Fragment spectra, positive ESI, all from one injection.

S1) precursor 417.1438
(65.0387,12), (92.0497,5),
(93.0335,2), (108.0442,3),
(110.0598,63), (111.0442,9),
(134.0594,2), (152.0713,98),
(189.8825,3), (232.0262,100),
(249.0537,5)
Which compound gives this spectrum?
Low-mass fragments fit 111.0442 C6H7O2+, 110.0598 C6H8NO+, 92.0497 C6H6N+, 65.0387 C5H5+. tR 7.3 min.

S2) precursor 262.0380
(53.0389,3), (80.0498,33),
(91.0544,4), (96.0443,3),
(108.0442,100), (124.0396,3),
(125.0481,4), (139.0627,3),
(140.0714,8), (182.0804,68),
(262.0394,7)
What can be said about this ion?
Low-mass fragments fit 108.0442 C6H6NO+, 80.0498 C5H6N+. tR 7.3 min.

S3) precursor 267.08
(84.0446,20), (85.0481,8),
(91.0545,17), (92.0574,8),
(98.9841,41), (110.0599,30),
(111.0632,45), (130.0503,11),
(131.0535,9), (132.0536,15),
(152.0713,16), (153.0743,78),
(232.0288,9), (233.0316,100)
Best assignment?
Low-mass fragments fit 130.0503 C5H8NO3+, 110.0599 C6H8NO+, 91.0545 C7H7+, 84.0446 C4H6NO+. tR 7.3 min.

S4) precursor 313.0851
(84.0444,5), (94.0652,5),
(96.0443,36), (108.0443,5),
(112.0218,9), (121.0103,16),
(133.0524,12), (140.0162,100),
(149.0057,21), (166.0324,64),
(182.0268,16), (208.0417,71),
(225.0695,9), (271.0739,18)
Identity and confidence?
Low-mass fragments fit 108.0443 C6H6NO+, 96.0443 C5H6NO+. tR 7.3 min.

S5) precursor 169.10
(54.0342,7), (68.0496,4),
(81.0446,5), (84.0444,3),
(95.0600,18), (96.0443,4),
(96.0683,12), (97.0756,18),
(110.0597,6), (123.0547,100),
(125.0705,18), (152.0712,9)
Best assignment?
Unassigned. tR 7.3 min.

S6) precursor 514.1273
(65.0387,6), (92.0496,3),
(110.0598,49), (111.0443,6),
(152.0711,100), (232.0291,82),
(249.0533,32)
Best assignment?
Low-mass fragments fit 152.0711 C8H10NO2+, 111.0443 C6H7O2+, 110.0598 C6H8NO+, 65.0387 C5H5+. tR 7.3 min.

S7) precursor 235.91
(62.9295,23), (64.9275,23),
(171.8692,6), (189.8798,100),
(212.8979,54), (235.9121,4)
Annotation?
Likely inorganic or metal-containing ion. (p = 0.80). tR 7.3 min.

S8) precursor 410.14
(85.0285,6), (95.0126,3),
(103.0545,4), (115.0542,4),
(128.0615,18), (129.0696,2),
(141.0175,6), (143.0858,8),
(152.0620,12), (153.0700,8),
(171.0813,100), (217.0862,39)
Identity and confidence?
Low-mass fragments fit 143.0858 C11H11+, 85.0285 C4H5O2+. tR 7.3 min.

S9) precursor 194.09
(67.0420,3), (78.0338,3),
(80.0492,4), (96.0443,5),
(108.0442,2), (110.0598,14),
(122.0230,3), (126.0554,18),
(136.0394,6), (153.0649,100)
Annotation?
Low-mass fragments fit 126.0554 C6H8NO2+, 110.0598 C6H8NO+. tR 7.3 min.

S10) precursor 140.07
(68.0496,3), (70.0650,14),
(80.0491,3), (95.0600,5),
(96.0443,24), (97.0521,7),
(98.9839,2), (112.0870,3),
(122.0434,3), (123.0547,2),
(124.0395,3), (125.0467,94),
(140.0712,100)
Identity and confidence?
Low-mass fragments fit 96.0443 C5H6NO+, 95.0600 C5H7N2+, 70.0650 C4H8N+. tR 7.3 min.

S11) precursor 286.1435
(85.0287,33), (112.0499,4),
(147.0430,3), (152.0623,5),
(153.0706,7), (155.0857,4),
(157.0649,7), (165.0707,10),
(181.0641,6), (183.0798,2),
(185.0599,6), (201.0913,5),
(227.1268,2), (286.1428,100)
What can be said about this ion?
Low-mass fragments fit 155.0857 C12H11+, 85.0287 C4H5O2+. tR 7.3 min.

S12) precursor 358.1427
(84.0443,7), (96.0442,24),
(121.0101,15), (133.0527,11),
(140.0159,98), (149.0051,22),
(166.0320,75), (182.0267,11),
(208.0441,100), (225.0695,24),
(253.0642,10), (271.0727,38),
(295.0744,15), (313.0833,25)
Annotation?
Low-mass fragments fit 96.0442 C5H6NO+, 84.0443 C4H6NO+. tR 7.4 min.

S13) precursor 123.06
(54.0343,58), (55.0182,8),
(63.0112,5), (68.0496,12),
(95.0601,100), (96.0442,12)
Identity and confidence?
No confident match or formula. tR 7.4 min.

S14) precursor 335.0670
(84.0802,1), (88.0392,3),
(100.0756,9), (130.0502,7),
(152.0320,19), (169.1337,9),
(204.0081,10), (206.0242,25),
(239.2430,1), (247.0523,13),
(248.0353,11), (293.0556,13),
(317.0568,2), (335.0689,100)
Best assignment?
Low-mass fragments fit 130.0502 C5H8NO3+, 100.0756 C5H10NO+, 88.0392 C3H6NO2+. tR 7.4 min.

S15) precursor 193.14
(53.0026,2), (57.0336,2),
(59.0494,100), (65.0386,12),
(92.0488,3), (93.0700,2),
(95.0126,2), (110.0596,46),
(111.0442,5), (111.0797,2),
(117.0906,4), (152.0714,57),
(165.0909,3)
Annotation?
Unassigned. tR 7.4 min.

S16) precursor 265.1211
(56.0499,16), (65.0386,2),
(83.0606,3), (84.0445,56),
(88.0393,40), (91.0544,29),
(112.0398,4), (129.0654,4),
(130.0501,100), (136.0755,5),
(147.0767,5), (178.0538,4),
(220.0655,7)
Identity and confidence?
Low-mass fragments fit 130.0501 C5H8NO3+, 91.0544 C7H7+, 88.0393 C3H6NO2+, 84.0445 C4H6NO+, 56.0499 C3H6N+. tR 7.4 min.

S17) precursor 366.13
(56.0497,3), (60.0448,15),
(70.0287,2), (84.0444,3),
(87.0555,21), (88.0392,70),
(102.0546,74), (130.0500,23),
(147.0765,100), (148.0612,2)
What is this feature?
Low-mass fragments fit 147.0765 C5H11N2O3+, 130.0500 C5H8NO3+, 102.0546 C4H8NO2+, 88.0392 C3H6NO2+, 87.0555 C3H7N2O+, 60.0448 C2H6NO+. tR 7.4 min.

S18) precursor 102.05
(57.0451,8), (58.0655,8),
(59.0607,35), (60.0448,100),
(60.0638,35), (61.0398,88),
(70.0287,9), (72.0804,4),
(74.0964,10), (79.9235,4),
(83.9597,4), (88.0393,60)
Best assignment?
No confident match or formula. tR 7.4 min.

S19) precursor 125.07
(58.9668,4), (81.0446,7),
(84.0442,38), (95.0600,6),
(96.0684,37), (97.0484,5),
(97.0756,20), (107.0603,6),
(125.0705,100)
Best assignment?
Low-mass fragments fit 107.0603 C6H7N2+, 97.0756 C5H9N2+, 95.0600 C5H7N2+, 84.0442 C4H6NO+, 81.0446 C4H5N2+. tR 7.5 min.

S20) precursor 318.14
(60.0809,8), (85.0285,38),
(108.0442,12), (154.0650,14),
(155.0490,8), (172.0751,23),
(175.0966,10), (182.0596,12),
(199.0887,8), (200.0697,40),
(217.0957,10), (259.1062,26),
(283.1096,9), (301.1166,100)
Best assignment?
Low-mass fragments fit 108.0442 C6H6NO+, 85.0285 C4H5O2+, 60.0809 C3H10N+. tR 7.5 min.

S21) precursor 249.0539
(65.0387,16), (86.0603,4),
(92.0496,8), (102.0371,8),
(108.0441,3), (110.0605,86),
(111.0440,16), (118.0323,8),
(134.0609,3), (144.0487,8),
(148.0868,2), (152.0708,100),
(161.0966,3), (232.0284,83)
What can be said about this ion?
Low-mass fragments fit 152.0708 C8H10NO2+, 111.0440 C6H7O2+, 110.0605 C6H8NO+, 92.0496 C6H6N+, 65.0387 C5H5+. tR 7.5 min.

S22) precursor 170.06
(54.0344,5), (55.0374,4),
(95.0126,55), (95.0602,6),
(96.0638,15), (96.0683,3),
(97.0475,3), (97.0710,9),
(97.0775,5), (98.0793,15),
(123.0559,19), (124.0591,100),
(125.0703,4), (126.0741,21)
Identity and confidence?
Low-mass fragments fit 95.0602 C5H7N2+. tR 7.5 min.

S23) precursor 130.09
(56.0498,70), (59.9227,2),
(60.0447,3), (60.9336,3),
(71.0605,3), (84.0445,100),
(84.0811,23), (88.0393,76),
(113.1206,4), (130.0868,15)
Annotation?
Not annotated. tR 7.6 min.

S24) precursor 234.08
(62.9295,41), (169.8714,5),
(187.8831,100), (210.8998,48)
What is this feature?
Likely inorganic or metal-containing ion. (p = 0.80). tR 7.6 min.

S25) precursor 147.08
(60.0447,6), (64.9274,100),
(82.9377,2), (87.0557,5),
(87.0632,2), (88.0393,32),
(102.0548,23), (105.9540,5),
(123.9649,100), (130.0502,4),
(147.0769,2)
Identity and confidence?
No confident match or formula. tR 7.6 min.

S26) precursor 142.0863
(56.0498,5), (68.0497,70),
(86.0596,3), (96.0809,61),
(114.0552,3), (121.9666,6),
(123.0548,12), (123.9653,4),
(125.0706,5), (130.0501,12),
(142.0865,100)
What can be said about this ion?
Low-mass fragments fit 96.0809 C6H10N+, 68.0497 C4H6N+, 56.0498 C3H6N+. tR 7.6 min.

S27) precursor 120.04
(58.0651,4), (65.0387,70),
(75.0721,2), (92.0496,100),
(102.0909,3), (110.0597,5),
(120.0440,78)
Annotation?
Unassigned. tR 7.6 min.

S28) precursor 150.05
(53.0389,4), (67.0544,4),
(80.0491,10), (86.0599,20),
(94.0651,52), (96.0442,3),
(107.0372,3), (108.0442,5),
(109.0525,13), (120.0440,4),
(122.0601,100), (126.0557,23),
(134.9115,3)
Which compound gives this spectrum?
Unknown. tR 7.6 min.

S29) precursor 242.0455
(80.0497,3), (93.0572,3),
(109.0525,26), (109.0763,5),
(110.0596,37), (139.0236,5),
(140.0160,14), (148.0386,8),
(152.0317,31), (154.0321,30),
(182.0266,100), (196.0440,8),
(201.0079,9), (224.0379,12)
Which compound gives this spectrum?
Unknown. tR 7.6 min.

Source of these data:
Species: Homo sapiens
Mass spectrometer: Q Exactive
Study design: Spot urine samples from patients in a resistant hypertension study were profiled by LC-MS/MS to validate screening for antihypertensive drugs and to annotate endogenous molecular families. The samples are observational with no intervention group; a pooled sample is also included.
Smoking: NonSmoker
Method: pHILIC, Q Exactive, positive mode MS/MS
Material: urine
Clinical group: resistant hypertension patients
Extract: chloroform/methanol/water (1:3:1)
Data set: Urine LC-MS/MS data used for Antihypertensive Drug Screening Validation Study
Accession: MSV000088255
